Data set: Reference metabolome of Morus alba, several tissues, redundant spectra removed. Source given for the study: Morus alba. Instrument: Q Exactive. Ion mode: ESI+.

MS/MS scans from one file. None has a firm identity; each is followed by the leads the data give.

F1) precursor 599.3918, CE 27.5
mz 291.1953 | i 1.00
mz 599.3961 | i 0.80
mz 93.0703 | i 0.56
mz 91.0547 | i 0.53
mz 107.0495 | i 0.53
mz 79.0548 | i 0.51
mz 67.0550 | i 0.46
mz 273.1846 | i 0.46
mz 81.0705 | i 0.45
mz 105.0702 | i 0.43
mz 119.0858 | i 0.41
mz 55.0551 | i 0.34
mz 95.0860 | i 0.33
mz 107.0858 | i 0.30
Formula candidates: C29H60O10P+ 0.67; C34H56NaO7+ 0.26. If right, neutral C29H59O10P, [M+H]+. Assuming C29H60O10P+: fragment formulas: 291.1953 C18H27O3+, 273.1846 C18H25O2+, 119.0858 C9H11+, 107.0858 C8H11+, 107.0495 C7H7O+, 105.0702 C8H9+, 95.0860 C7H11+, 93.0703 C7H9+, 91.0547 C7H7+, 81.0705 C6H9+, 79.0548 C6H7+, 67.0550 C5H7+, 55.0551 C4H7+.

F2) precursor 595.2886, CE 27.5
mz 335.2581 | i 1.00 | ion C21H35O3+
mz 98.9847 | i 0.69 | ion H4O4P+
mz 67.0551 | i 0.58 | ion C5H7+
mz 81.0706 | i 0.55 | ion C6H9+
mz 93.0705 | i 0.49 | ion C7H9+
mz 95.0861 | i 0.46 | ion C7H11+
mz 79.0550 | i 0.31 | ion C6H7+
mz 107.0861 | i 0.28 | ion C8H11+
mz 155.0102 | i 0.26 | ion C3H8O5P+
mz 261.2222 | i 0.26 | ion C18H29O+
mz 91.0546 | i 0.24 | ion C7H7+
mz 105.0703 | i 0.23 | ion C8H9+
mz 121.1014 | i 0.19 | ion C9H13+
mz 55.0551 | i 0.17 | ion C4H7+
A weak lead: LPI 18:3, C27H47O12P, [M+H]+. Estimated probability 0.69.

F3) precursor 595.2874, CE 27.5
mz 335.2579 | i 1.00 | ion C21H35O3+
mz 303.0498 | i 0.43 | ion C15H11O7+
mz 67.0551 | i 0.41 | ion C5H7+
mz 98.9846 | i 0.40 | ion H4O4P+
mz 81.0706 | i 0.36 | ion C6H9+
mz 95.0861 | i 0.30 | ion C7H11+
mz 93.0704 | i 0.25 | ion C7H9+
mz 79.0549 | i 0.23 | ion C6H7+
mz 81.0342 | i 0.17 | ion C5H5O+
mz 107.0857 | i 0.14 | ion C8H11+
mz 55.0551 | i 0.14 | ion C4H7+
mz 91.0547 | i 0.13 | ion C7H7+
mz 109.0287 | i 0.13 | ion C6H5O2+
mz 261.0382 | i 0.13 | ion C6H14O9P+
A weak lead: LPI 18:3, C27H47O12P, [M+H]+. Estimated probability 0.63.

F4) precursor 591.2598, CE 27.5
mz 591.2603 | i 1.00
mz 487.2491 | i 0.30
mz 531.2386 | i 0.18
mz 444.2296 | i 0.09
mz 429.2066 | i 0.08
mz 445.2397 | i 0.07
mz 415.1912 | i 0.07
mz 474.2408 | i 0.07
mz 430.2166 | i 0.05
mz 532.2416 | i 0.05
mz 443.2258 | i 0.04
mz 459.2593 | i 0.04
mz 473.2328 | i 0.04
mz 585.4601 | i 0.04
Best ion formula, uncertain: C35H35N4O5+.

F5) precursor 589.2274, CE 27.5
mz 205.1224 | i 1.00 | ion C13H17O2+
mz 149.0598 | i 0.84 | ion C9H9O2+
mz 85.0291 | i 0.33 | ion C4H5O2+
mz 127.0393 | i 0.24 | ion C6H7O3+
mz 175.0756 | i 0.22 | ion C11H11O2+
mz 231.1376 | i 0.21 | ion C15H19O2+
mz 81.0341 | i 0.21 | ion C5H5O+
mz 109.0287 | i 0.20 | ion C6H5O2+
mz 69.0343 | i 0.19 | ion C4H5O+
mz 341.1743 | i 0.18 | ion C21H25O4+
mz 91.0548 | i 0.13 | ion C7H7+
mz 119.0494 | i 0.13 | ion C8H7O+
mz 97.0288 | i 0.12 | ion C5H5O2+
mz 285.1116 | i 0.11 | ion C17H17O4+
Likely formula C30H36O12 ([M+H]+, ion C30H37O12+). Estimated probability 0.84.

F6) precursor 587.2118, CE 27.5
mz 203.1066 | i 1.00 | ion C13H15O2+
mz 171.0804 | i 0.45 | ion C12H11O+
mz 85.0290 | i 0.34 | ion C4H5O2+
mz 143.0854 | i 0.20 | ion C11H11+
mz 81.0340 | i 0.20 | ion C5H5O+
mz 127.0391 | i 0.20 | ion C6H7O3+
mz 229.1221 | i 0.17 | ion C15H17O2+
mz 69.0343 | i 0.16 | ion C4H5O+
mz 339.1588 | i 0.15 | ion C21H23O4+
mz 109.0286 | i 0.15 | ion C6H5O2+
mz 97.0289 | i 0.11 | ion C5H5O2+
mz 87.0082 | i 0.09 | ion C3H3O3+
mz 128.0621 | i 0.09
mz 159.0289 | i 0.08 | ion C6H7O5+
Likely formula C30H34O12 ([M+H]+, ion C30H35O12+). Estimated probability 0.82.

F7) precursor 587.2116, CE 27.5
mz 203.1066 | i 1.00 | ion C13H15O2+
mz 171.0803 | i 0.43 | ion C12H11O+
mz 127.0391 | i 0.24 | ion C6H7O3+
mz 85.0289 | i 0.24 | ion C4H5O2+
mz 143.0856 | i 0.18 | ion C11H11+
mz 81.0341 | i 0.18 | ion C5H5O+
mz 229.1220 | i 0.15 | ion C15H17O2+
mz 69.0343 | i 0.13 | ion C4H5O+
mz 109.0287 | i 0.13 | ion C6H5O2+
mz 87.0081 | i 0.12 | ion C3H3O3+
mz 128.0618 | i 0.12 | ion C10H8+•
mz 339.1589 | i 0.12 | ion C21H23O4+
mz 337.1426 | i 0.09
mz 97.0290 | i 0.09 | ion C5H5O2+
Likely formula C30H34O12 ([M+H]+, ion C30H35O12+). Estimated probability 0.82.

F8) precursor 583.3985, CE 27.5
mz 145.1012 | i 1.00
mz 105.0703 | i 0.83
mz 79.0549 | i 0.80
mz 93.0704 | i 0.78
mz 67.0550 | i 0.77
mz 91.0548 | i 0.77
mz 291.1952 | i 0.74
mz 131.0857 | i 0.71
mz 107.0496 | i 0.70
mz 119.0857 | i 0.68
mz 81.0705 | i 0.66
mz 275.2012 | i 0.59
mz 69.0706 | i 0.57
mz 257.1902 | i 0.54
Small ions: 145.1012 C11H13+, 131.0857 C10H11+, 119.0857 C9H11+, 107.0496 C7H7O+, 105.0703 C8H9+, 93.0704 C7H9+, 91.0548 C7H7+. Possible markers: 91.0548 (benzyl or tropylium).

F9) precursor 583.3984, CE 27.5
mz 145.1012 | i 1.00 | ion C11H13+
mz 257.1901 | i 0.74 | ion C18H25O+
mz 67.0550 | i 0.73 | ion C5H7+
mz 81.0705 | i 0.72 | ion C6H9+
mz 291.1949 | i 0.69
mz 131.0856 | i 0.67 | ion C10H11+
mz 91.0548 | i 0.66 | ion C7H7+
mz 105.0703 | i 0.62 | ion C8H9+
mz 93.0704 | i 0.60 | ion C7H9+
mz 79.0549 | i 0.57 | ion C6H7+
mz 69.0706 | i 0.54 | ion C5H9+
mz 107.0859 | i 0.48 | ion C8H11+
mz 55.0551 | i 0.48 | ion C4H7+
mz 583.4010 | i 0.45 | ion C36H55O6+ precursor
Best ion formula, uncertain: C36H55O6+. Estimated probability 0.76.

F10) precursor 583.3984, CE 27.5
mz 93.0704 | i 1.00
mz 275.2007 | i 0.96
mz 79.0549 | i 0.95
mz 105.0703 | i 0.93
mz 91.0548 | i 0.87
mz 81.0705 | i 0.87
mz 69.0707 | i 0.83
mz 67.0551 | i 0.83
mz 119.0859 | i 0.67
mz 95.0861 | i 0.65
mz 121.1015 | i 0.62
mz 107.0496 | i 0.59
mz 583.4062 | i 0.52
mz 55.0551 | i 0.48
Small ions: 121.1015 C9H13+, 119.0859 C9H11+, 107.0496 C7H7O+, 105.0703 C8H9+, 95.0861 C7H11+, 93.0704 C7H9+, 91.0548 C7H7+. Possible markers: 91.0548 (benzyl or tropylium).

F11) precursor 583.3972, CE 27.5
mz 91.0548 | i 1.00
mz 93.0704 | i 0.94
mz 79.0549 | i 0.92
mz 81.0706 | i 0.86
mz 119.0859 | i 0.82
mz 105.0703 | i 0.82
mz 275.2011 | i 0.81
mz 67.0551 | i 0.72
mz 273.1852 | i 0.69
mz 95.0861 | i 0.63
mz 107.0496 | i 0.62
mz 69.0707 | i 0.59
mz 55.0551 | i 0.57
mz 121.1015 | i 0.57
Small ions: 121.1015 C9H13+, 119.0859 C9H11+, 107.0496 C7H7O+, 105.0703 C8H9+, 95.0861 C7H11+, 93.0704 C7H9+, 91.0548 C7H7+. Possible markers: 91.0548 (benzyl or tropylium).

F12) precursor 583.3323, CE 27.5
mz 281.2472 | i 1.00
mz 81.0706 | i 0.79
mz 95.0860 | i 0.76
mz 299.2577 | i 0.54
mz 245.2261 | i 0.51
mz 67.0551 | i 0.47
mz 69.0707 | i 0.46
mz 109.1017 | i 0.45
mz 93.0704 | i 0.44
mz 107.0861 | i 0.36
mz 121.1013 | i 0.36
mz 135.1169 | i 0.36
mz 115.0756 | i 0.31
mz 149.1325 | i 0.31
Small ions: 149.1325 C11H17+, 135.1169 C10H15+, 121.1013 C9H13+, 115.0756 C6H11O2+, 109.1017 C8H13+, 107.0861 C8H11+, 95.0860 C7H11+, 93.0704 C7H9+.

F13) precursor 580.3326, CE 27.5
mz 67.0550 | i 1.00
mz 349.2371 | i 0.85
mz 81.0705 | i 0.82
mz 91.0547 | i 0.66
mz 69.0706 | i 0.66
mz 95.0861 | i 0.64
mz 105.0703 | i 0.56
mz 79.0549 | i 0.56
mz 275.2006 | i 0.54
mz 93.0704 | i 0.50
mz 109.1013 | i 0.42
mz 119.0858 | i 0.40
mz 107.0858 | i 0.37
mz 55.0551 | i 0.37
Small ions: 119.0858 C9H11+, 109.1013 C8H13+, 107.0858 C8H11+, 105.0703 C8H9+, 95.0861 C7H11+, 93.0704 C7H9+, 91.0547 C7H7+. Possible markers: 91.0547 (benzyl or tropylium).

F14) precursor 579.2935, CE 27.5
mz 155.0105 | i 1.00 | ion C3H8O5P+
mz 98.9847 | i 0.89 | ion H4O4P+
mz 81.0706 | i 0.63 | ion C6H9+
mz 337.2740 | i 0.59 | ion C21H37O3+
mz 67.0551 | i 0.48 | ion C5H7+
mz 95.0860 | i 0.47 | ion C7H11+
mz 263.2377 | i 0.27 | ion C18H31O+
mz 93.0705 | i 0.25 | ion C7H9+
mz 79.0550 | i 0.21 | ion C6H7+
mz 109.1016 | i 0.20 | ion C8H13+
mz 107.0862 | i 0.15 | ion C8H11+
mz 121.1015 | i 0.15 | ion C9H13+
mz 57.0345 | i 0.14 | ion C3H5O+
mz 105.0706 | i 0.14 | ion C8H9+
Best ion formula, uncertain: C27H48O11P+. Estimated probability 0.81.

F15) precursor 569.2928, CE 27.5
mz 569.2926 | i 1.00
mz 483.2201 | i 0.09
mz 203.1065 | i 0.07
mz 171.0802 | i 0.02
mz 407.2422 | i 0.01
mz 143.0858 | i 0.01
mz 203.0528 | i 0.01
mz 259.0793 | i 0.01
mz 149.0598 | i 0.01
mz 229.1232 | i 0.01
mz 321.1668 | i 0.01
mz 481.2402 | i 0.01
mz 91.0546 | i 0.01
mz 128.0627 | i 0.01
Formula candidates: C33H45O6S+ 0.68; C27H46NaO11+ 0.32. If right, neutral C33H44O6S, [M+H]+. Assuming C33H45O6S+: peaks explained: 483.2201 C28H35O5S+, 481.2402 C29H37O4S+, 321.1668 C22H25S+, 259.0793 C15H15O2S+, 229.1232 C15H17O2+, 203.1065 C13H15O2+, 203.0528 C12H11OS+, 171.0802 C12H11O+, 149.0598 C9H9O2+, 143.0858 C11H11+, 91.0546 C7H7+.

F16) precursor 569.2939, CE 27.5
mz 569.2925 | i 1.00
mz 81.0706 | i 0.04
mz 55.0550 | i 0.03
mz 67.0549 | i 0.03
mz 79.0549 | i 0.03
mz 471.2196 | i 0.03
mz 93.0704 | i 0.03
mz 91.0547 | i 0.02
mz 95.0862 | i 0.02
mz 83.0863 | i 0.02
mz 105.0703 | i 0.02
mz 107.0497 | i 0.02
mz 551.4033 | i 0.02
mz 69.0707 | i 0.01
Small ions: 107.0497 C7H7O+, 105.0703 C8H9+, 93.0704 C7H9+, 91.0547 C7H7+. Possible markers: 91.0547 (benzyl or tropylium).

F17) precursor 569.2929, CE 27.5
mz 569.2928 | i 1.00 | ion C27H46NaO11+ precursor
mz 331.0996 | i 0.02 | ion C12H20NaO9+
mz 407.2400 | i 0.01 | ion C21H36NaO6+
mz 81.0704 | i 0.01 | ion C6H9+
mz 95.0860 | i 0.01 | ion C7H11+
mz 185.0423 | i 0.01 | ion C6H10NaO5+
mz 441.2092 | i 0.01 | ion C20H34NaO9+
mz 471.2237 | i 0.01 | ion C23H35O10+ loss of C4H11NaO
mz 67.0549 | i 0.01 | ion C5H7+
mz 163.0768 | i 0.01
mz 320.1766 | i 0.01
mz 483.2243 | i 0.01
mz 496.4670 | i 0.01
mz 510.1808 | i 0.01
Best ion formula, uncertain: C27H46NaO11+. Estimated probability 0.60.

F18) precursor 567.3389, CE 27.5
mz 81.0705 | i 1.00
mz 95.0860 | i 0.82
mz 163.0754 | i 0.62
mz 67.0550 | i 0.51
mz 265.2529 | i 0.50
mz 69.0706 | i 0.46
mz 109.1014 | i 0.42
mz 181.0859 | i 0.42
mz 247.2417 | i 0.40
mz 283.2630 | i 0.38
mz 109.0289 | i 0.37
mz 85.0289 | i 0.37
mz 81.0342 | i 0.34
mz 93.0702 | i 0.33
Small ions: 109.1014 C8H13+, 109.0289 C6H5O2+, 95.0860 C7H11+, 93.0702 C7H9+, 85.0289 C4H5O2+.

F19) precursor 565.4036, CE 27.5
mz 565.4039 | i 1.00 | ion C40H53O2+ precursor
mz 119.0857 | i 0.52 | ion C9H11+
mz 105.0702 | i 0.49 | ion C8H9+
mz 121.1014 | i 0.39 | ion C9H13+
mz 133.1013 | i 0.38 | ion C10H13+
mz 157.1011 | i 0.35 | ion C12H13+
mz 93.0703 | i 0.33 | ion C7H9+
mz 145.1012 | i 0.30 | ion C11H13+
mz 107.0859 | i 0.29 | ion C8H11+
mz 143.0856 | i 0.24 | ion C11H11+
mz 91.0548 | i 0.23 | ion C7H7+
mz 95.0860 | i 0.22 | ion C7H11+
mz 81.0705 | i 0.22 | ion C6H9+
mz 171.1168 | i 0.22 | ion C13H15+
[M+H]+ of C40H52O2; a weak lead is CC(C#CC1=C(C)CC(O)CC1(C)C)=CC=CC(C)=CC=CC=C(C)C=CC=C(C)C#CC1C(C)=CC(O)CC1(C)C or something close to it. Estimated probability 0.51.
Candidates, with the chance of each: violaxanthin, CC(C=CC=C(C)C=CC12OC1(C)CC(O)CC2(C)C)=CC=CC=C(C)C=CC=C(C)C=CC12OC1(C)CC(O)CC2(C)C as [M+H-2H2O]+ (0.05); CC(C#CC1=C(C)CC(O)CC1(C)C)=CC=CC(C)=CC=CC=C(C)C=CC=C(C)C#CC1C(C)=CC(O)CC1(C)C as [M+H]+ (0.05); not listed (0.90)

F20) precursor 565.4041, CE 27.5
mz 565.4040 | i 1.00 | ion C40H53O2+ precursor
mz 119.0859 | i 0.73 | ion C9H11+
mz 105.0703 | i 0.69 | ion C8H9+
mz 157.1013 | i 0.53 | ion C12H13+
mz 143.0856 | i 0.51 | ion C11H11+
mz 121.1015 | i 0.48 | ion C9H13+
mz 93.0704 | i 0.48 | ion C7H9+
mz 133.1013 | i 0.43 | ion C10H13+
mz 145.1014 | i 0.39 | ion C11H13+
mz 107.0858 | i 0.39 | ion C8H11+
mz 91.0548 | i 0.37 | ion C7H7+
mz 81.0704 | i 0.33 | ion C6H9+
mz 95.0859 | i 0.30 | ion C7H11+
mz 221.1537 | i 0.30 | ion C14H21O2+
[M+H]+ of C40H52O2; a weak lead is CC(C#CC1=C(C)CC(O)CC1(C)C)=CC=CC(C)=CC=CC=C(C)C=CC=C(C)C#CC1C(C)=CC(O)CC1(C)C or something close to it. Likely class: Prenol lipids. Estimated probability 0.51.
Candidates, with the chance of each: violaxanthin, CC(C=CC=C(C)C=CC12OC1(C)CC(O)CC2(C)C)=CC=CC=C(C)C=CC=C(C)C=CC12OC1(C)CC(O)CC2(C)C as [M+H-2H2O]+ (0.05); CC(C#CC1=C(C)CC(O)CC1(C)C)=CC=CC(C)=CC=CC=C(C)C=CC=C(C)C#CC1C(C)=CC(O)CC1(C)C as [M+H]+ (0.05); not listed (0.90)

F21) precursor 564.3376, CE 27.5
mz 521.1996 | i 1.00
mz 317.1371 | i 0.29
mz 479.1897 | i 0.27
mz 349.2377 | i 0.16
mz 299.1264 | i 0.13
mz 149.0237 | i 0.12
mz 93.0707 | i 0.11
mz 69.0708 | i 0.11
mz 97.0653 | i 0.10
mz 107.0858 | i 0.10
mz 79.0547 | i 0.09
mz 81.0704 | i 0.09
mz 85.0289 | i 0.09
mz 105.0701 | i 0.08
Likely formula C27H46O11 ([M+NH4]+, ion C27H50NO11+). Some main peaks are unassigned, so the spectrum may be mixed.

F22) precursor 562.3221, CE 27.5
mz 299.0548 | i 1.00 | ion C16H11O6+
mz 300.0584 | i 0.94
mz 544.2408 | i 0.92
mz 121.0286 | i 0.71 | ion C7H5O2+
mz 291.1952 | i 0.67 | ion C18H27O3+
mz 328.0898 | i 0.51
mz 327.0859 | i 0.44
mz 365.2324 | i 0.30 | ion C21H33O5+
mz 67.0550 | i 0.26 | ion C5H7+
mz 81.0705 | i 0.24 | ion C6H9+
mz 91.0547 | i 0.23 | ion C7H7+
mz 105.0703 | i 0.22 | ion C8H9+
mz 79.0548 | i 0.21 | ion C6H7+
mz 122.0320 | i 0.18
Likely formula C27H44O11 ([M+NH4]+, ion C27H48NO11+). Estimated probability 0.75.

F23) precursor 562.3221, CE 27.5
mz 291.1958 | i 1.00 | ion C18H27O3+
mz 365.2323 | i 0.84 | ion C21H33O5+
mz 79.0549 | i 0.23 | ion C6H7+
mz 67.0550 | i 0.22 | ion C5H7+
mz 81.0706 | i 0.20 | ion C6H9+
mz 55.0552 | i 0.19 | ion C4H7+
mz 69.0708 | i 0.18 | ion C5H9+
mz 223.1334 | i 0.16 | ion C13H19O3+
mz 69.9839 | i 0.16
mz 93.0704 | i 0.15 | ion C7H9+
mz 273.1845 | i 0.15 | ion C18H25O2+
mz 91.0548 | i 0.15 | ion C7H7+
mz 95.0863 | i 0.14 | ion C7H11+
mz 107.0861 | i 0.11 | ion C8H11+
Likely formula C27H44O11 ([M+NH4]+, ion C27H48NO11+). Estimated probability 0.87.

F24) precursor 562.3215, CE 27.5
mz 299.0549 | i 1.00 | ion C16H11O6+
mz 300.0581 | i 0.92
mz 544.2408 | i 0.75
mz 121.0286 | i 0.62 | ion C7H5O2+
mz 365.2326 | i 0.25 | ion C21H33O5+
mz 364.0904 | i 0.24
mz 291.1952 | i 0.20 | ion C18H27O3+
mz 81.0705 | i 0.17 | ion C6H9+
mz 91.0548 | i 0.17 | ion C7H7+
mz 122.0320 | i 0.14
mz 105.0703 | i 0.14 | ion C8H9+
mz 67.0551 | i 0.12 | ion C5H7+
mz 363.0855 | i 0.12
mz 79.0549 | i 0.10 | ion C6H7+
Likely formula C27H44O11 ([M+NH4]+, ion C27H48NO11+). Estimated probability 0.76.

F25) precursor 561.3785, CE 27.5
mz 227.1279 | i 1.00 | ion C12H19O4+
mz 81.0706 | i 0.75 | ion C6H9+
mz 67.0551 | i 0.70 | ion C5H7+
mz 93.0704 | i 0.70 | ion C7H9+
mz 135.1169 | i 0.61 | ion C10H15+
mz 95.0861 | i 0.60 | ion C7H11+
mz 335.2583 | i 0.59 | ion C21H35O3+
mz 79.0549 | i 0.49 | ion C6H7+
mz 163.1120 | i 0.48 | ion C11H15O+
mz 107.0860 | i 0.43 | ion C8H11+
mz 145.1011 | i 0.35 | ion C11H13+
mz 261.2215 | i 0.35 | ion C18H29O+
mz 543.3680 | i 0.31 | ion C33H51O6+ loss of H2O
mz 105.0704 | i 0.27 | ion C8H9+
Likely formula C33H52O7 ([M+H]+, ion C33H53O7+). Estimated probability 0.76.

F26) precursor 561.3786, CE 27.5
mz 67.0551 | i 1.00 | ion C5H7+
mz 81.0706 | i 0.91 | ion C6H9+
mz 93.0703 | i 0.83 | ion C7H9+
mz 79.0549 | i 0.80 | ion C6H7+
mz 91.0549 | i 0.63 | ion C7H7+
mz 561.3806 | i 0.62 | ion C33H53O7+ precursor
mz 543.3684 | i 0.56 | ion C33H51O6+ loss of H2O
mz 95.0861 | i 0.53 | ion C7H11+
mz 107.0859 | i 0.52 | ion C8H11+
mz 55.0551 | i 0.49 | ion C4H7+
mz 105.0702 | i 0.42 | ion C8H9+
mz 119.0856 | i 0.40 | ion C9H11+
mz 131.0857 | i 0.38 | ion C10H11+
mz 109.1019 | i 0.35 | ion C8H13+
Likely formula C33H52O7 ([M+H]+, ion C33H53O7+). Estimated probability 0.74.

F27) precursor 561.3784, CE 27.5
mz 81.0705 | i 1.00 | ion C6H9+
mz 67.0551 | i 0.91 | ion C5H7+
mz 93.0703 | i 0.88 | ion C7H9+
mz 79.0549 | i 0.76 | ion C6H7+
mz 95.0860 | i 0.71 | ion C7H11+
mz 107.0859 | i 0.61 | ion C8H11+
mz 91.0548 | i 0.57 | ion C7H7+
mz 561.3777 | i 0.55 | ion C33H53O7+ precursor
mz 105.0702 | i 0.48 | ion C8H9+
mz 145.1012 | i 0.45 | ion C11H13+
mz 543.3691 | i 0.45 | ion C33H51O6+ loss of H2O
mz 227.1275 | i 0.43 | ion C12H19O4+
mz 55.0551 | i 0.41 | ion C4H7+
mz 135.1168 | i 0.41 | ion C10H15+
Likely formula C33H52O7 ([M+H]+, ion C33H53O7+). Estimated probability 0.76.

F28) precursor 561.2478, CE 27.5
mz 299.0548 | i 1.00 | ion C16H11O6+
mz 561.2480 | i 0.45 | ion C33H37O8+ precursor
mz 543.2375 | i 0.42 | ion C33H35O7+ loss of H2O
mz 121.0286 | i 0.40 | ion C7H5O2+
mz 363.0860 | i 0.16 | ion C21H15O6+
mz 287.0546 | i 0.09 | ion C15H11O6+
mz 91.0548 | i 0.07 | ion C7H7+
mz 353.1017 | i 0.07 | ion C20H17O6+
mz 105.0702 | i 0.07 | ion C8H9+
mz 364.0940 | i 0.07
mz 377.1019 | i 0.06 | ion C22H17O6+
mz 81.0705 | i 0.06 | ion C6H9+
mz 79.0549 | i 0.05 | ion C6H7+
mz 229.0496 | i 0.05 | ion C13H9O4+
Best ion formula, uncertain: C33H37O8+. Estimated probability 0.78.

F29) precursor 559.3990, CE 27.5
mz 81.0705 | i 1.00 | ion C6H9+
mz 93.0703 | i 0.98 | ion C7H9+
mz 67.0551 | i 0.89 | ion C5H7+
mz 91.0549 | i 0.79 | ion C7H7+
mz 79.0548 | i 0.65 | ion C6H7+
mz 95.0861 | i 0.64 | ion C7H11+
mz 335.2578 | i 0.49 | ion C21H35O3+
mz 541.3853 | i 0.46
mz 105.0703 | i 0.45 | ion C8H9+
mz 107.0859 | i 0.38 | ion C8H11+
mz 281.1746 | i 0.34 | ion C16H25O4+
mz 55.0551 | i 0.32 | ion C4H7+
mz 171.1169 | i 0.31 | ion C13H15+
mz 147.1169 | i 0.31 | ion C11H15+
Best ion formula, uncertain: C34H55O6+. Estimated probability 0.81.
